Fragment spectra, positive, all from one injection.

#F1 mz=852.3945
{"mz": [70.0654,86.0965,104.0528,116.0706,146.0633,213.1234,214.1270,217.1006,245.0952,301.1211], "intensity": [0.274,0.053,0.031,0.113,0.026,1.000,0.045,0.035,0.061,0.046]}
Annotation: By mass alone: 116.0706 C5H10NO2+, 86.0965 C5H12N+, 70.0654 C4H8N+. Possible markers: 70.0654 (proline immonium). No formula scored well. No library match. tR 2.8 min.

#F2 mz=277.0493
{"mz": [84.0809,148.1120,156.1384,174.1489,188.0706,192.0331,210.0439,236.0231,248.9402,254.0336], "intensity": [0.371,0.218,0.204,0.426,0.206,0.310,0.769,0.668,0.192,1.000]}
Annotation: By mass alone: 84.0809 C5H10N+. Possible markers: 84.0809 (lysine or pipecolate immonium). No formula scored well. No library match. tR 1.4 min.

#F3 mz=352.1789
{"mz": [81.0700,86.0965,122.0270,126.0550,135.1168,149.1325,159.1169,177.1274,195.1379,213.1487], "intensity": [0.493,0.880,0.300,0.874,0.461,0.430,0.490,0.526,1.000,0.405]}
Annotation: Best ion formula, uncertain: C15H30NO6S+. Confidence 0.57. tR 2.8 min.
Fragment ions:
81.0700 C6H9+
86.0965 C5H12N+
122.0270 C3H8NO2S+
126.0550 C6H8NO2+
135.1168 C10H15+
149.1325 C11H17+
159.1169 C12H15+ (C3H15NO6S lost)
177.1274 C12H17O+ (C3H13NO5S lost)
195.1379 C12H19O2+ (C3H11NO4S lost)
213.1487 C12H21O3+ (C3H9NO3S lost)

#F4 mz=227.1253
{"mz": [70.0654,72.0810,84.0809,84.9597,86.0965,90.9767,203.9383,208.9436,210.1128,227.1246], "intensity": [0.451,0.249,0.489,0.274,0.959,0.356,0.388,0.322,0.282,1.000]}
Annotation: By mass alone: 86.0965 C5H12N+, 84.0809 C5H10N+, 72.0810 C4H10N+, 70.0654 C4H8N+. Possible markers: 86.0965 (leucine or isoleucine immonium), 84.0809 (lysine or pipecolate immonium), 70.0654 (proline immonium). No formula scored well. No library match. tR 1.2 min.

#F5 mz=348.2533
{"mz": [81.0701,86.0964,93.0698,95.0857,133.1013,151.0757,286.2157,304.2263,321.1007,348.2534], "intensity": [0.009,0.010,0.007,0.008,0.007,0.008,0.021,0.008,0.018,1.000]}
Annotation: Best ion formula, uncertain: C21H34NO3+. Confidence 0.60. tR 4.2 min.
Fragment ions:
81.0701 C6H9+
86.0964 C5H12N+
93.0698 C7H9+
95.0857 C7H11+
151.0757 C9H11O2+ (C12H23NO lost)
286.2157 C19H28NO+ (C2H6O2 lost)
304.2263 C19H30NO2+ (C2H4O lost)
348.2534 precursor

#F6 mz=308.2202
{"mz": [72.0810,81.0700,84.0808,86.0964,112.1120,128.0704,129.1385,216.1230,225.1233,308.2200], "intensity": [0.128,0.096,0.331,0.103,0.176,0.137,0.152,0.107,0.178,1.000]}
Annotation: By mass alone: 129.1385 C7H17N2+, 112.1120 C7H14N+, 86.0964 C5H12N+, 84.0808 C5H10N+, 81.0700 C6H9+, 72.0810 C4H10N+. Possible markers: 86.0964 (leucine or isoleucine immonium), 84.0808 (lysine or pipecolate immonium). No formula scored well. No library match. tR 3.5 min.

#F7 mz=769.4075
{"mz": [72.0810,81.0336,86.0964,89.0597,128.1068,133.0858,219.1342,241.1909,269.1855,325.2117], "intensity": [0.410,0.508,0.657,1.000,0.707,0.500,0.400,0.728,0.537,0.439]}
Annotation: By mass alone: 89.0597 C4H9O2+, 86.0964 C5H12N+, 72.0810 C4H10N+. Possible markers: 89.0597 (polyethylene glycol unit), 86.0964 (leucine or isoleucine immonium). No formula scored well. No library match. tR 3.6 min.

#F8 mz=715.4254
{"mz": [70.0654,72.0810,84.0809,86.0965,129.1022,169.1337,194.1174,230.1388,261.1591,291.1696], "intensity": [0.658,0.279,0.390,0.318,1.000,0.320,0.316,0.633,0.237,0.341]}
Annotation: By mass alone: 169.1337 C9H17N2O+, 86.0965 C5H12N+, 84.0809 C5H10N+, 72.0810 C4H10N+, 70.0654 C4H8N+. Possible markers: 86.0965 (leucine or isoleucine immonium), 84.0809 (lysine or pipecolate immonium), 70.0654 (proline immonium). No formula scored well. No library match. tR 2.5 min.

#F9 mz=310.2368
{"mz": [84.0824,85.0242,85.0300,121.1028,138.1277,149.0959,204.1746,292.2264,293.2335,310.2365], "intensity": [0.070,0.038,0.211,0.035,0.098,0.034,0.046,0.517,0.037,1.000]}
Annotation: Best ion formula, uncertain: C18H32NO3+. This ion alone may not settle the call. Confidence 0.67. tR 3.9 min.
Fragment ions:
138.1277 C9H16N+ (C9H16O3 lost)
149.0959 C10H13O+ (C8H19NO2 lost)
204.1746 C14H22N+ (C4H10O3 lost)
292.2264 C18H30NO2+ (H2O lost)
310.2365 precursor

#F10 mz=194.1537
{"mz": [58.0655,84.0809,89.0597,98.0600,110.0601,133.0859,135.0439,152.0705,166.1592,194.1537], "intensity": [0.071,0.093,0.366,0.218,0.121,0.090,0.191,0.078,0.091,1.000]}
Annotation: Best ion formula, uncertain: C12H20NO+. Confidence 0.70. tR 4.1 min.
Fragment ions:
58.0655 C3H8N+ (C9H12O lost)
84.0809 C5H10N+ (C7H10O lost)
98.0600 C5H8NO+ (C7H12 lost)
110.0601 C6H8NO+ (C6H12 lost)
166.1592 C11H20N+ (CO lost)
194.1537 precursor

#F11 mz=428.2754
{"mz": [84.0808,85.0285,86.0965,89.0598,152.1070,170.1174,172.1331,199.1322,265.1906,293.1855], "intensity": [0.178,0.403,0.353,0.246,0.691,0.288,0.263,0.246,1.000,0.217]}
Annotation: By mass alone: 89.0598 C4H9O2+, 86.0965 C5H12N+, 85.0285 C4H5O2+, 84.0808 C5H10N+. Possible markers: 89.0598 (polyethylene glycol unit), 86.0965 (leucine or isoleucine immonium), 84.0808 (lysine or pipecolate immonium). Ranked ion formulas (unconfirmed): C21H38N3O6+, score 0.25. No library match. tR 4.1 min.

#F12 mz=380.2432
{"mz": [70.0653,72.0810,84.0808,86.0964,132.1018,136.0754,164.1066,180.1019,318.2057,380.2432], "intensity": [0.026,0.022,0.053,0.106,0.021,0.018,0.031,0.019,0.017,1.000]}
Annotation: Ranked ion formulas (unconfirmed): C21H34NO5+, score 0.57. If C21H34NO5+: peaks explained: 318.2057 C19H28NO3+, 180.1019 C10H14NO2+, 164.1066 C10H14NO+, 136.0754 C8H10NO+, 132.1018 C6H14NO2+, 86.0964 C5H12N+, 84.0808 C5H10N+, 72.0810 C4H10N+, 70.0653 C4H8N+. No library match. tR 3.4 min.

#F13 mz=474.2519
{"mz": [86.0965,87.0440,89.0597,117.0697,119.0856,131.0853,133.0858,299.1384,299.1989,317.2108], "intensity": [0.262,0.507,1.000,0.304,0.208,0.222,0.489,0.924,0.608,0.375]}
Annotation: By mass alone: 131.0853 C10H11+, 119.0856 C9H11+, 117.0697 C9H9+, 89.0597 C4H9O2+, 87.0440 C4H7O2+, 86.0965 C5H12N+. Possible markers: 89.0597 (polyethylene glycol unit), 86.0965 (leucine or isoleucine immonium). Ranked ion formulas (unconfirmed): C23H40NO7S+, score 0.23. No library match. tR 3.6 min.

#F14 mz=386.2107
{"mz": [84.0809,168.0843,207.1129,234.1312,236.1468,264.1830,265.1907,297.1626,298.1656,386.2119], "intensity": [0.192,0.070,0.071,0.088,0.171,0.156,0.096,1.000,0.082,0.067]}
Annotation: By mass alone: 84.0809 C5H10N+. Possible markers: 84.0809 (lysine or pipecolate immonium). Ranked ion formulas (unconfirmed): C18H32N3O4S+, score 0.19. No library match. tR 3.2 min.

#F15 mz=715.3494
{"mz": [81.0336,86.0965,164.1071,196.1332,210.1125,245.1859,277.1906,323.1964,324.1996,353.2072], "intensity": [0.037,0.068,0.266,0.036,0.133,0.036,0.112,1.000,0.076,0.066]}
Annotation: By mass alone: 86.0965 C5H12N+. Ranked ion formulas (unconfirmed): C30H55N2O17+, score 0.13. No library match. tR 1.4 min.

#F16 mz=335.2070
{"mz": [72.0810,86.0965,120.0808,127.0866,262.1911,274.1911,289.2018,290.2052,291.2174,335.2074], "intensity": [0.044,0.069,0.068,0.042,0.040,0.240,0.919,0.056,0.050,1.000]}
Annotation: Neutral losses: CH2O2 to 289.2018. Ranked ion formulas (unconfirmed): C17H27N4O3+, score 0.70. If right, neutral C17H26N4O3, [M+H]+. If C17H27N4O3+: fragments: 291.2174 C16H27N4O+, 289.2018 C16H25N4O+, 274.1911 C16H24N3O+, 262.1911 C15H24N3O+, 127.0866 C6H11N2O+, 120.0808 C8H10N+, 86.0965 C5H12N+, 72.0810 C4H10N+. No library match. tR 2.4 min.

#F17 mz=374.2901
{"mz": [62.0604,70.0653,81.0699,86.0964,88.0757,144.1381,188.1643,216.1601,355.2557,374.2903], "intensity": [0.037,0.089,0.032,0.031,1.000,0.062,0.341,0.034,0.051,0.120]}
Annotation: Ranked ion formulas (unconfirmed): C20H40NO5+, score 0.74. If C20H40NO5+: fragments: 188.1643 C10H22NO2+, 144.1381 C8H18NO+, 88.0757 C4H10NO+, 70.0653 C4H8N+. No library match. tR 4.2 min.

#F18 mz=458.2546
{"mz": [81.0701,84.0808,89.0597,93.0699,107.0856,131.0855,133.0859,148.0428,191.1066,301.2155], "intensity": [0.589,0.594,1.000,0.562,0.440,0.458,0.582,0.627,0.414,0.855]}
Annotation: Best ion formula, uncertain: C21H41NNaO6S+. This ion alone may not settle the call. Confidence 0.70. tR 4.2 min.
Fragment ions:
81.0701 C6H9+
84.0808 C5H10N+
93.0699 C7H9+
107.0856 C8H11+
131.0855 C10H11+
148.0428 C5H10NO2S+
191.1066 C12H15O2+

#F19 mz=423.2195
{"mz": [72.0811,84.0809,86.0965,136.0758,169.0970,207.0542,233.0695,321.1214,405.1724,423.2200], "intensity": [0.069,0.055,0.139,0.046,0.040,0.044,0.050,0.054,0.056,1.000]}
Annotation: By mass alone: 86.0965 C5H12N+, 84.0809 C5H10N+, 72.0811 C4H10N+. Possible markers: 86.0965 (leucine or isoleucine immonium), 84.0809 (lysine or pipecolate immonium). No formula scored well. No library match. tR 2.2 min.

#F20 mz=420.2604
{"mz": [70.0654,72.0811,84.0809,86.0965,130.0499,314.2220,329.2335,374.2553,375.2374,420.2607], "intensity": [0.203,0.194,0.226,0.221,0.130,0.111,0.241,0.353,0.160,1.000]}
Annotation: Neutral losses: CH2O2 to 374.2553. By mass alone: 130.0499 C5H8NO3+, 86.0965 C5H12N+, 84.0809 C5H10N+, 72.0811 C4H10N+, 70.0654 C4H8N+. Possible markers: 86.0965 (leucine or isoleucine immonium), 84.0809 (lysine or pipecolate immonium), 70.0654 (proline immonium). Ranked ion formulas (unconfirmed): C20H38NO8+, score 0.28. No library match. tR 2.6 min.

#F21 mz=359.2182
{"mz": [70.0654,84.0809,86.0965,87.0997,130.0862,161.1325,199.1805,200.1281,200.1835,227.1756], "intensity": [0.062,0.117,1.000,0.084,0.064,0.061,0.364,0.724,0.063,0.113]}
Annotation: Best ion formula, uncertain: C17H31N2O6+. Confidence 0.55. tR 3.4 min.
Fragment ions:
70.0654 C4H8N+
84.0809 C5H10N+
86.0965 C5H12N+
130.0862 C6H12NO2+
161.1325 C12H17+ (C5H14N2O6 lost)
199.1805 C11H23N2O+ (C6H8O5 lost)
200.1281 C10H18NO3+ (C7H13NO3 lost)
227.1756 C12H23N2O2+ (C5H8O4 lost)

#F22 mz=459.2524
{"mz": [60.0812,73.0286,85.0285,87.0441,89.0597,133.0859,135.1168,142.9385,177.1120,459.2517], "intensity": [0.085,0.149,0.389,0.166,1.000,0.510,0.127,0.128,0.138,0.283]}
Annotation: By mass alone: 135.1168 C10H15+, 89.0597 C4H9O2+, 87.0441 C4H7O2+, 85.0285 C4H5O2+, 73.0286 C3H5O2+, 60.0812 C3H10N+. Possible markers: 89.0597 (polyethylene glycol unit), 85.0285 (the acylcarnitine marker). No formula scored well. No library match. tR 3.7 min.

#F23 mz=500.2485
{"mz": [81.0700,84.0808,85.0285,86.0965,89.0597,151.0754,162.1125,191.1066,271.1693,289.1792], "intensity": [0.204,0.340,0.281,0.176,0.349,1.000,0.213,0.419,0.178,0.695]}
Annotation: Best ion formula, uncertain: C24H38NO10+. Confidence 0.55. tR 4.3 min.
Fragment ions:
81.0700 C6H9+
85.0285 C4H5O2+
89.0597 C4H9O2+
151.0754 C9H11O2+
162.1125 C7H16NO3+
191.1066 C12H15O2+
271.1693 C18H23O2+
289.1792 C18H25O3+

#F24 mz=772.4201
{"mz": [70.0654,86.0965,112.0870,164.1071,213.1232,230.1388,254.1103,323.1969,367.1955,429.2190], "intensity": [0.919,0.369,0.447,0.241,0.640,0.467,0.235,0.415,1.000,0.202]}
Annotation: By mass alone: 86.0965 C5H12N+, 70.0654 C4H8N+. Possible markers: 86.0965 (leucine or isoleucine immonium), 70.0654 (proline immonium). No formula scored well. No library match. tR 1.5 min.

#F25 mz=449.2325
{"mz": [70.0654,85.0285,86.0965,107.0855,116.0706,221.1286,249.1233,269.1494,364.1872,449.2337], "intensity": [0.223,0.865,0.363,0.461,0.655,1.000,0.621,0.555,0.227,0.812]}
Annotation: Likely formula C19H33N3O9 ([M+H]+, ion C19H34N3O9+). What was isolated is the M+1 isotope of that ion. Confidence 0.70. tR 1.5 min.

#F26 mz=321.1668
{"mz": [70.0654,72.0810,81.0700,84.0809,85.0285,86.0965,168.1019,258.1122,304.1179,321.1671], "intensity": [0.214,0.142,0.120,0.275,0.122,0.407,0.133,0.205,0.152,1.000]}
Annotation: Best ion formula, uncertain: C13H25N2O7+. This spectrum alone may not be enough to confirm it. Confidence 0.73. tR 3.5 min.
Fragment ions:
70.0654 C4H8N+
72.0810 C4H10N+
81.0700 C6H9+
84.0809 C5H10N+
85.0285 C4H5O2+
86.0965 C5H12N+
168.1019 C9H14NO2+ (C4H11NO5 lost)
321.1671 precursor

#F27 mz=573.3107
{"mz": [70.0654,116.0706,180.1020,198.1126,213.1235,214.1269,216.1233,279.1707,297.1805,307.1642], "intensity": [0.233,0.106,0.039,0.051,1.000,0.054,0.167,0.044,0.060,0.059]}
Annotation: Likely formula C26H44N4O10 ([M+H]+, ion C26H45N4O10+). Confidence 0.85. tR 1.4 min.
Fragment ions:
70.0654 C4H8N+
116.0706 C5H10NO2+
198.1126 C10H16NO3+
213.1235 C10H17N2O3+
216.1233 C10H18NO4+
279.1707 C15H23N2O3+
297.1805 C15H25N2O4+
307.1642 C16H23N2O4+

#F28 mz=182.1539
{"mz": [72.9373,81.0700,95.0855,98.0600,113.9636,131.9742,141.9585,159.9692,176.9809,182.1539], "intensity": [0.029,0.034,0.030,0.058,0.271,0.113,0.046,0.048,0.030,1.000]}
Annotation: Best ion formula, uncertain: C11H20NO+. tR 4.0 min.

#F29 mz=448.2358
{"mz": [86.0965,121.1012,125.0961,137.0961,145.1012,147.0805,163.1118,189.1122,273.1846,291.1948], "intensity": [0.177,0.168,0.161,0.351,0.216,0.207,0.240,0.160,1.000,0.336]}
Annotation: Ranked ion formulas (unconfirmed): C21H38NO7S+, score 0.54. If C21H38NO7S+: main product ions: 291.1948 C18H27O3+, 273.1846 C18H25O2+, 189.1122 C9H17O4+, 163.1118 C11H15O+, 147.0805 C10H11O+, 145.1012 C11H13+, 137.0961 C9H13O+, 125.0961 C8H13O+, 86.0965 C5H12N+. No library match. tR 3.1 min.

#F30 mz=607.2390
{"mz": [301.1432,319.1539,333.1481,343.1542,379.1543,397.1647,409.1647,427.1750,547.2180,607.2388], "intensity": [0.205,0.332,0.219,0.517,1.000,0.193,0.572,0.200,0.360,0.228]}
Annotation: Best ion formula, uncertain: C30H39O13+. Confidence 0.81. tR 1.5 min.
Fragment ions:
301.1432 C18H21O4+
319.1539 C18H23O5+
333.1481 C22H21O3+
343.1542 C20H23O5+
379.1543 C23H23O5+
397.1647 C23H25O6+
409.1647 C24H25O6+ (C6H14O7 lost)
427.1750 C24H27O7+ (C6H12O6 lost)
547.2180 C28H35O11+ (C2H4O2 lost)
607.2388 precursor

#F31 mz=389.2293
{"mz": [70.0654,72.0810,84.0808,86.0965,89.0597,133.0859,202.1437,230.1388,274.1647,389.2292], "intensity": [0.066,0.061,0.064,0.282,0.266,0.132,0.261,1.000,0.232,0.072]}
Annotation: By mass alone: 89.0597 C4H9O2+, 86.0965 C5H12N+, 84.0808 C5H10N+, 72.0810 C4H10N+, 70.0654 C4H8N+. Possible markers: 89.0597 (polyethylene glycol unit), 86.0965 (leucine or isoleucine immonium). Ranked ion formulas (unconfirmed): C18H33N2O7+, score 0.34. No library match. tR 3.4 min.

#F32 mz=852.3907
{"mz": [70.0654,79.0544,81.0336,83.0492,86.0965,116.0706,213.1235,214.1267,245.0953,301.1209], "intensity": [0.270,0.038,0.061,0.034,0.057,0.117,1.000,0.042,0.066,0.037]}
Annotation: By mass alone: 116.0706 C5H10NO2+, 86.0965 C5H12N+, 81.0336 C5H5O+, 70.0654 C4H8N+. Possible markers: 70.0654 (proline immonium). No formula scored well. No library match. tR 3.3 min.

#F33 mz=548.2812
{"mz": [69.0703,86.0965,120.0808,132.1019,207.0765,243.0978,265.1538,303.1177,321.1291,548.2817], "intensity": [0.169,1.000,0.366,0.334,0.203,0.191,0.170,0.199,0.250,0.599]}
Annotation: By mass alone: 120.0808 C8H10N+, 86.0965 C5H12N+, 69.0703 C5H9+. Possible markers: 120.0808 (phenylalanine immonium), 86.0965 (leucine or isoleucine immonium). Ranked ion formulas (unconfirmed): C24H42N3O11+, score 0.10. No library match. tR 1.4 min.

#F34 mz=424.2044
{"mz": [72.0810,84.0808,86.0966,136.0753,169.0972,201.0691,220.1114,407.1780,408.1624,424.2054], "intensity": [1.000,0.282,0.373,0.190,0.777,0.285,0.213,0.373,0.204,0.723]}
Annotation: Neutral losses: NH3 to 407.1780. Ranked ion formulas (unconfirmed): C24H30N3O2S+, score 0.86. If C24H30N3O2S+: fragment formulas: 407.1780 C24H27N2O2S+, 169.0972 C8H13N2O2+, 136.0753 C8H10NO+, 86.0966 C5H12N+, 84.0808 C5H10N+, 72.0810 C4H10N+. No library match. tR 1.2 min.

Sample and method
Organism or sample type: Homo sapiens
Mass spectrometer: Q Exactive
Study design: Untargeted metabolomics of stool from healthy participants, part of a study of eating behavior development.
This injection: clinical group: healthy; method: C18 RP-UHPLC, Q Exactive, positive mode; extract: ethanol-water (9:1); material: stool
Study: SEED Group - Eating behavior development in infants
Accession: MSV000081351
